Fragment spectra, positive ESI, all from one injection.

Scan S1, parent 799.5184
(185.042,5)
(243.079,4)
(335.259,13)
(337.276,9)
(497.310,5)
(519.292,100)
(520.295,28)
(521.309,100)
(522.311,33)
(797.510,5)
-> Ion formula probably C45H77NaO8P+. This ion alone may not settle the call. Retention 806 s.

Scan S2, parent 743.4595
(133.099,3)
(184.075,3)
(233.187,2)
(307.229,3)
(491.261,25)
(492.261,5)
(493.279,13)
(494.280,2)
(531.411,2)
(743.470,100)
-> Ion formula probably C38H68N2O10P+. A better scan would help confirm this. Retention 706 s.

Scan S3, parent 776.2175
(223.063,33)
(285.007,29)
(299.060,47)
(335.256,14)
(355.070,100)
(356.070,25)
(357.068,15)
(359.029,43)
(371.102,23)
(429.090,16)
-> Likely siloxane background ion. Estimated probability 0.95. Retention 810 s.

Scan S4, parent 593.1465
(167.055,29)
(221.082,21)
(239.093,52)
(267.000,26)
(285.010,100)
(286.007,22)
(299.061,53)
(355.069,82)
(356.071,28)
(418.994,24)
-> Likely siloxane background ion. Estimated probability 0.95. Retention 687 s.

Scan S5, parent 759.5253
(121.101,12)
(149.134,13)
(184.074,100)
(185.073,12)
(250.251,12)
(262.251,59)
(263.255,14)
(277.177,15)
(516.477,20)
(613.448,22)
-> Tentatively the lipid PC 32:4;O (C40H72NO9P, [M+NH4]+). A better scan would help confirm this. Estimated probability 0.67. Retention 740 s.
Annotated peaks: 121.101 = C9H13+; 149.134 = C11H17+; 250.251 = C17H32N+; 262.251 = C18H32N+; 516.477 = C34H62NO2+

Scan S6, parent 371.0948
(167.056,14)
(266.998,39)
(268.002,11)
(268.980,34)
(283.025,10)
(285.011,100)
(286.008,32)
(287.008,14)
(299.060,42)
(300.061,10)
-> Likely siloxane background ion. Estimated probability 0.95. Retention 686 s.

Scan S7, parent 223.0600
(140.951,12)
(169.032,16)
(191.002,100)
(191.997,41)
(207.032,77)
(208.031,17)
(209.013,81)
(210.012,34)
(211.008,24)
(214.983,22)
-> The ion is C11H11O5+. Possibly formed in the source. Much of the strong signal is not assigned to this ion. Retention 686 s.

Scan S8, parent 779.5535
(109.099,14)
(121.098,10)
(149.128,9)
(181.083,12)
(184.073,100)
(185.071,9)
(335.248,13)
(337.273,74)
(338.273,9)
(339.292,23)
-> Ion formula probably C40H80N2O10P+. Estimated probability 0.60. Retention 782 s.
Annotated peaks: 121.098 = C4H13N2O2+; 149.128 = C6H17N2O2+; 181.083 = C5H13N2O5+; 184.073 = C5H15NO4P+

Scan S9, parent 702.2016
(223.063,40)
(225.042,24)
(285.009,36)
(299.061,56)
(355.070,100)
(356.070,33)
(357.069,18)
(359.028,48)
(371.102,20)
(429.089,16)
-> Likely siloxane background ion. Estimated probability 0.95. Retention 755 s.

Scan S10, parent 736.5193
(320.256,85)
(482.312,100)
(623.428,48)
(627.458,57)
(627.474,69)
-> Ion formula probably C38H75NO10P+. A better scan would help confirm this. Estimated probability 0.66. Retention 737 s.
Annotated peaks: 320.256 = C20H34NO2+; 623.428 = C32H64O9P+ (loss of C6H11NO); 627.458 = C32H68O9P+ (loss of C6H7NO); 627.474 = C36H68O6P+ (loss of C2H7NO4)

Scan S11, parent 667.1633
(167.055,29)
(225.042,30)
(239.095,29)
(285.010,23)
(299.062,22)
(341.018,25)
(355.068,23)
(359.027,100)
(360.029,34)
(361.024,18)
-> Likely siloxane background ion. Estimated probability 0.95. Retention 755 s.

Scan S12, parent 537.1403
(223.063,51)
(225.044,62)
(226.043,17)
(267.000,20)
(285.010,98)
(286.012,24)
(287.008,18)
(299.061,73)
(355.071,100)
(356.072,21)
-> Likely siloxane background ion. Estimated probability 0.95. Retention 602 s.

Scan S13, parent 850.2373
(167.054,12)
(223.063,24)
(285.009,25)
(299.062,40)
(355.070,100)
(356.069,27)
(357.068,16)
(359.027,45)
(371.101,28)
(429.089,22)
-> Likely siloxane background ion. Estimated probability 0.95. Retention 856 s.

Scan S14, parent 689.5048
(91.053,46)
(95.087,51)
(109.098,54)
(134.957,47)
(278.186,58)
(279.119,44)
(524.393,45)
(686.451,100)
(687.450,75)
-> Ion formula probably C38H74O8P+. A better scan would help confirm this. Retention 726 s.

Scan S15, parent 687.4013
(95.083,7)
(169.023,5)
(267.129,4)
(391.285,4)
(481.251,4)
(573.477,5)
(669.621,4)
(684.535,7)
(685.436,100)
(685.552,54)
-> Ion formula probably C44H56NaO5+. This ion alone may not settle the call. Retention 817 s.

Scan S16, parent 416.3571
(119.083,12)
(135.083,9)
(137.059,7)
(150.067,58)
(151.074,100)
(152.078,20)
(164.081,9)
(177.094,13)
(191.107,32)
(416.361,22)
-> Ion formula probably C27H46NO2+. A better scan would help confirm this. Estimated probability 0.60. Retention 848 s.
Annotated peaks: 137.059 = C8H9O2+; 151.074 = C9H11O2+; 191.107 = C12H15O2+

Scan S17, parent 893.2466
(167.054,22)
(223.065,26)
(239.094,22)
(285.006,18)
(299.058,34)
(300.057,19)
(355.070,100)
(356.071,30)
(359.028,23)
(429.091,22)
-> Likely siloxane background ion. Estimated probability 0.95. Retention 858 s.

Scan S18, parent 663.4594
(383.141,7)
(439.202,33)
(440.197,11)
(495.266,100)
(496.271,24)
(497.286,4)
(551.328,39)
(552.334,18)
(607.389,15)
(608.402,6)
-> Likely Tris(2,4-di-tert-butylphenyl)phosphate, CC(C)(C)c1ccc(OP(=O)(Oc2ccc(C(C)(C)C)cc2C(C)(C)C)Oc2ccc(C(C)(C)C)cc2C(C)(C)C)c(C(C)(C)C)c1 (C42H63O4P, [M+H]+). Class: Organic phosphoric acids and derivatives. Estimated probability 0.83. Retention 832 s.
Chance of each structure for C42H63O4P [M+H]+: Tris(2,4-di-tert-butylphenyl)phosphate, CC(C)(C)c1ccc(OP(=O)(Oc2ccc(C(C)(C)C)cc2C(C)(C)C)Oc2ccc(C(C)(C)C)cc2C(C)(C)C)c(C(C)(C)C)c1 (83%); other (17%)
Annotated peaks: 383.141 = C22H24O4P+; 439.202 = C26H32O4P+; 495.266 = C30H40O4P+ (loss of C12H24); 551.328 = C34H48O4P+ (loss of C8H16); 607.389 = C38H56O4P+ (loss of C4H8)

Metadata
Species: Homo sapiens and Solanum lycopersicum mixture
Instrument: maXis
Material: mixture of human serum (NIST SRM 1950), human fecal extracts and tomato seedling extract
Serum percent: 0
Extract: 70/30 methanol/water, SPE Oasis HLB
Study: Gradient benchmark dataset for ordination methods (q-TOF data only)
